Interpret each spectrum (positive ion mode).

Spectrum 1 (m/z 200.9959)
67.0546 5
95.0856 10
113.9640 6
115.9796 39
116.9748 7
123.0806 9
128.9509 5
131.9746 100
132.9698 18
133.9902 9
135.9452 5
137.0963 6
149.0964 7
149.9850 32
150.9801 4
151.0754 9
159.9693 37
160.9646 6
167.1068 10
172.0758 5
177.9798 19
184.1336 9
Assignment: Reads as inorganic or metal-containing ion. tR 5.1 min.

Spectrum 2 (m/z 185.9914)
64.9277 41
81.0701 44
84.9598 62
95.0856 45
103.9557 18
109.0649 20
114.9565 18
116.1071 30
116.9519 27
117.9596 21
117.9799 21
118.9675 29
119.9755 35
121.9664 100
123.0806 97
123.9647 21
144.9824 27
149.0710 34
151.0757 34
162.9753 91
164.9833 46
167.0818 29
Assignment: Reads as inorganic or metal-containing ion. tR 4.8 min.

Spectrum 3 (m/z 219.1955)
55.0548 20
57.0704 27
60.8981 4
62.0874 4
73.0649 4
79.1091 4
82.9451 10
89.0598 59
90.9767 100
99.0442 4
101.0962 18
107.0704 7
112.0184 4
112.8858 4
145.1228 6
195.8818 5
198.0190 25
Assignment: Main product ions: 57.0704 C4H9+, 55.0548 C4H7+. Ion formula probably C12H27O3+. tR 5.0 min.

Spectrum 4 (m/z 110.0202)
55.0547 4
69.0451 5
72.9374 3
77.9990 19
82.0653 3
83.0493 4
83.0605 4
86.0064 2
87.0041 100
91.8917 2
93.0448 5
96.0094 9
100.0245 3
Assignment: Reads as magnesium adduct ion (MgC2H4N3O+). This scan alone may not settle the call. tR 4.8 min.

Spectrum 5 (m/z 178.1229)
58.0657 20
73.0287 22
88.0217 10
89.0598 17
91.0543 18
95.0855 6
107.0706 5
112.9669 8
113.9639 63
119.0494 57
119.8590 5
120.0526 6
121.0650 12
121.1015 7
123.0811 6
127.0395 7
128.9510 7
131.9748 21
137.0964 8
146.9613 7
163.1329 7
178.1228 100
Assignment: Neutral losses: C3H9N to 119.0494. Ion formula probably C11H16NO+. tR 4.7 min.

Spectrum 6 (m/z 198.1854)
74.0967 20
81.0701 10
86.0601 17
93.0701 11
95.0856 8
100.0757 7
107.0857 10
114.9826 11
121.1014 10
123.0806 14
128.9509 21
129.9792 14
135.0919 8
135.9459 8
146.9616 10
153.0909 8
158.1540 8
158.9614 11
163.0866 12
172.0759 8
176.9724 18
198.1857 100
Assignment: Ion formula probably C12H24NO+. This scan alone may not settle the call. tR 4.8 min.

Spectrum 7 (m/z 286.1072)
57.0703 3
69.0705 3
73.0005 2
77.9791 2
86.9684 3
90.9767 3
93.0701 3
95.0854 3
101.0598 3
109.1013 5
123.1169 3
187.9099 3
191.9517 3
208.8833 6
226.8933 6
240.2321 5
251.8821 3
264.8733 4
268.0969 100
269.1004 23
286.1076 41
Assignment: Neutral losses: H2O to 268.0969. [M+H]+ of C16H15NO4, probably Coumarin 343, O=C(O)c1cc2cc3c4c(c2oc1=O)CCCN4CCC3. Likely class: Coumarins and derivatives. tR 4.7 min.
Structure candidates for C16H15NO4 [M+H]+, most likely first: 0.72 Coumarin 343, O=C(O)c1cc2cc3c4c(c2oc1=O)CCCN4CCC3 | 0.28 other

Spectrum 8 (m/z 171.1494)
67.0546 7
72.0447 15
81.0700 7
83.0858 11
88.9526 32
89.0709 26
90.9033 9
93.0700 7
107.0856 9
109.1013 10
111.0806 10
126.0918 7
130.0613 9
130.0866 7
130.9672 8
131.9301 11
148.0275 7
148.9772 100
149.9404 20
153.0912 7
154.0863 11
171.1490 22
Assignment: Ion formula C9H19N2O+; adduct and structure open. This scan alone may not settle the call. Much of the strong signal is not assigned to this ion. tR 4.9 min.

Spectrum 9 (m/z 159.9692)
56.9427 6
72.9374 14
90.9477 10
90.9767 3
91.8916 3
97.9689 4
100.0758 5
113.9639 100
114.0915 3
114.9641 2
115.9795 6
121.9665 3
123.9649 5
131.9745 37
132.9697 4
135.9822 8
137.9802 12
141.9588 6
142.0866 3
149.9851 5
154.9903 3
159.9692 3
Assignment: Reads as inorganic or metal-containing ion. tR 4.9 min.

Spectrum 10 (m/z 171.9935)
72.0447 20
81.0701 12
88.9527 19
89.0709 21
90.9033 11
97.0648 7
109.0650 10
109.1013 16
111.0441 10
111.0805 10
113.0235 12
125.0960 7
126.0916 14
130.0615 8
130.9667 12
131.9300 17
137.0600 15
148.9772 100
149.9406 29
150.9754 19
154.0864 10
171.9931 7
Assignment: No formula scored well. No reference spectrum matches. tR 4.7 min.

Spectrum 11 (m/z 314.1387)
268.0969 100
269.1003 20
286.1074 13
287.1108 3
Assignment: Neutral losses: C2H4 to 286.1074, C2H6O to 268.0969. [M+H]+ of C18H19NO4, probably Coumarin 314, CCOC(=O)c1cc2cc3c4c(c2oc1=O)CCCN4CCC3. Likely class: Coumarins and derivatives. tR 4.7 min.
Structure candidates for C18H19NO4 [M+H]+, most likely first: 0.88 Coumarin 314, CCOC(=O)c1cc2cc3c4c(c2oc1=O)CCCN4CCC3 | 0.12 other

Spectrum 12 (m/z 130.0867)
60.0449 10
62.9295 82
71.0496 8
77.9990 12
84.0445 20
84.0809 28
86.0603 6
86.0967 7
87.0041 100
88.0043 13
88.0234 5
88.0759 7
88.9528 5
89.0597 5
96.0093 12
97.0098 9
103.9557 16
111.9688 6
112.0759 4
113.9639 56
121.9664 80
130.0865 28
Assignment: Neutral losses: CH2O2 to 84.0809, C2H6O to 84.0445. Main product ions: 88.0759 C4H10NO+, 86.0967 C5H12N+, 84.0809 C5H10N+, 84.0445 C4H6NO+, 71.0496 C4H7O+, 60.0449 C2H6NO+. C6H12NO2+; most likely C6H11NO2 as [M+H]+. No structure assigned. Much of the strong signal is not assigned to this ion. tR 4.8 min.

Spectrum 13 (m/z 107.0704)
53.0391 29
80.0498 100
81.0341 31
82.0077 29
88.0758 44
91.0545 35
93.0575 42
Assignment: Neutral losses: 3 H2O to 53.0391. Ion formula probably C4H11O3+. Much of the strong signal is not assigned to this ion. tR 4.7 min.

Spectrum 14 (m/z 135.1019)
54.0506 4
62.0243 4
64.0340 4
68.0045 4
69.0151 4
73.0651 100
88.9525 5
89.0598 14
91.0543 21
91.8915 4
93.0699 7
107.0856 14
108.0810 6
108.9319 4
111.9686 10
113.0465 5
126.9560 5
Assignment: Neutral losses: C2H6O to 89.0598. [M+H]+ of C6H14O3, probably 2-(2-Ethoxyethoxy)ethanol, CCOCCOCCO. Likely class: Organooxygen compounds. This scan alone may not settle the call. tR 4.9 min.
Structure candidates for C6H14O3 [M+H]+, most likely first: 0.76 2-(2-Ethoxyethoxy)ethanol, CCOCCOCCO | 0.24 other

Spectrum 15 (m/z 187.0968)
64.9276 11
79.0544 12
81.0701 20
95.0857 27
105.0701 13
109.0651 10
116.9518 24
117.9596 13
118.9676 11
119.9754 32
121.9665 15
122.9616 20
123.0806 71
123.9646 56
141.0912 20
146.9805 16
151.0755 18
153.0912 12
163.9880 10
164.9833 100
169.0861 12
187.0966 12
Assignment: Neutral losses: H2O to 169.0861, 2 H2O to 151.0755, CH2O2 to 141.0912, CH2O2 + H2O to 123.0806. C9H15O4+; most likely C9H14O4 as [M+H]+. No structure assigned. Much of the strong signal is not assigned to this ion. tR 4.6 min.

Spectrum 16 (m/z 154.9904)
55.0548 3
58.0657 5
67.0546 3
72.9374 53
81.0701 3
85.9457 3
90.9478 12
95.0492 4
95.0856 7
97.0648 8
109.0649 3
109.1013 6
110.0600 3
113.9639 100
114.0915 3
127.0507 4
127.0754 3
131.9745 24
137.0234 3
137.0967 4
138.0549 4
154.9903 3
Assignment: Reads as iron adduct ion (FeC4H7N2O+). tR 4.6 min.

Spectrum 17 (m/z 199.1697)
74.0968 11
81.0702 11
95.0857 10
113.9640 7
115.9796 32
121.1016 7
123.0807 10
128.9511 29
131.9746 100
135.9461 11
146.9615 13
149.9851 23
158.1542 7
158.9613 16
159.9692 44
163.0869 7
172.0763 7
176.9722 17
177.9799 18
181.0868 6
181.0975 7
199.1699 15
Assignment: Ion formula C12H23O2+; adduct and structure open. Possibly formed in the source. Much of the strong signal is not assigned to this ion. tR 4.4 min.

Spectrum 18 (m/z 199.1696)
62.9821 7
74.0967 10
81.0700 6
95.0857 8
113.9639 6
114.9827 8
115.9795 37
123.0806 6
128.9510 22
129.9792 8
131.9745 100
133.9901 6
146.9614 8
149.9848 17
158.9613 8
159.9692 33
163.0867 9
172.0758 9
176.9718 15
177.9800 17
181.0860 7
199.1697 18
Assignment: Ion formula probably C12H23O2+. This spectrum alone may not be enough to confirm it. Much of the strong signal is not assigned to this ion. tR 4.9 min.

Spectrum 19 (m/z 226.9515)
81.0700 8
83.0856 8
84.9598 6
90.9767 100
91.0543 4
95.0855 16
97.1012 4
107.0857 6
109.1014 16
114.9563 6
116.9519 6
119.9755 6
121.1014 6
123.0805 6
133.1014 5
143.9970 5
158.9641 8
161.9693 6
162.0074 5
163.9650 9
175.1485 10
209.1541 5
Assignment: Reads as salt cluster ion (C3HO4F3Na3+). tR 4.6 min.

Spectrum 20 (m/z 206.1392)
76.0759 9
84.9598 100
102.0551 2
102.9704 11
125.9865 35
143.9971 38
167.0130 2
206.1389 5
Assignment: Ion formula C9H20NO4+; adduct and structure open. Much of the strong signal is not assigned to this ion. tR 4.8 min.

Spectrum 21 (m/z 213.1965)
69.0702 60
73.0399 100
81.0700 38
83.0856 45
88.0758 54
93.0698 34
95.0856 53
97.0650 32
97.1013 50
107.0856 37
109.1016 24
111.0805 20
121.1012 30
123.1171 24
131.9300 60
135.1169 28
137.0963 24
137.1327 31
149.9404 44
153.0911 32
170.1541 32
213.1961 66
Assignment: C12H25N2O+; most likely C12H24N2O as [M+H]+. No structure assigned. This scan alone may not settle the call. tR 4.5 min.

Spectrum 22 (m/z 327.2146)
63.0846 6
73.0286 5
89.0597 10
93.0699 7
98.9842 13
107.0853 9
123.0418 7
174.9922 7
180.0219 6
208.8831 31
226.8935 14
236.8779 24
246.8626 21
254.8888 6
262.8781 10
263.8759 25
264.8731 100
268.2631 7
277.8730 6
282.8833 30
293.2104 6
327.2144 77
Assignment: Ion formula C16H32NaO5+; adduct and structure open. Another ion of the same compound would help confirm this. Much of the strong signal is not assigned to this ion. tR 5.0 min.

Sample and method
MS platform: Q Exactive
Study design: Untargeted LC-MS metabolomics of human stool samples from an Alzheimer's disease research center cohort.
Sample: run type: pooled QC
Study: U19 Stanford ADRC Samples
